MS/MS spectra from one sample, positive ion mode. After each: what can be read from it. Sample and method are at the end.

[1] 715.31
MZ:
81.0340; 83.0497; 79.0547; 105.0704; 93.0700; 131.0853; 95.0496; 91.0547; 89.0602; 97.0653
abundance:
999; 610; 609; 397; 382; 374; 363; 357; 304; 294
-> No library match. No confident formula. By mass alone: 131.0853 C10H11+, 105.0704 C8H9+, 97.0653 C6H9O+, 95.0496 C6H7O+, 93.0700 C7H9+, 91.0547 C7H7+, 89.0602 C4H9O2+, 83.0497 C5H7O+, 81.0340 C5H5O+, 79.0547 C6H7+. Commonly read as 91.0547 (benzyl or tropylium), 89.0602 (polyethylene glycol unit), though other structures fit. RT = 283 s

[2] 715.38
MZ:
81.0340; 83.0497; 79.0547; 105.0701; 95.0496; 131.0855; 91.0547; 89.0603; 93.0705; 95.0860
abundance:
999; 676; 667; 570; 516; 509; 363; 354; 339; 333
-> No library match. No confident formula. By mass alone: 131.0855 C10H11+, 105.0701 C8H9+, 95.0860 C7H11+, 95.0496 C6H7O+, 93.0705 C7H9+, 91.0547 C7H7+, 89.0603 C4H9O2+, 83.0497 C5H7O+, 81.0340 C5H5O+, 79.0547 C6H7+. Commonly read as 91.0547 (benzyl or tropylium), 89.0603 (polyethylene glycol unit), though other structures fit. RT = 283 s

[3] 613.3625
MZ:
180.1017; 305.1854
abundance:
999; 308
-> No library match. No confident formula. RT = 281 s

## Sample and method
Sample origin: Homo sapiens
Mass spectrometer: Q Exactive
Material: feces
Method: Q Exactive
Dataset: AMG SeedGrant
